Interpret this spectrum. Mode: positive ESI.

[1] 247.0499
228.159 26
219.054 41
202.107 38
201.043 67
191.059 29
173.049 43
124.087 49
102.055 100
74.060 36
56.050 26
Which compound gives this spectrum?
Neutral losses: C2H2O3 to 173.049. Ranked ion formulas (unconfirmed): C7H11N4O4S+ 0.66. The first would be C7H10N4O4S as [M+H]+. Under C7H11N4O4S+: fragments: 219.054 C6H11N4O3S+, 201.043 C6H9N4O2S+, 191.059 C5H11N4O2S+, 173.049 C5H9N4OS+, 124.087 C6H10N3+, 102.055 C4H8NO2+, 74.060 C3H8NO+, 56.050 C3H6N+. RT = 0.7 min

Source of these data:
Source: Homo sapiens
MS platform: Q Exactive
Sample: material: arm skin swab; time: day 4; method: C18 reverse phase, positive ESI, Q Exactive; extract: ethanol-water (9:1)
Accession: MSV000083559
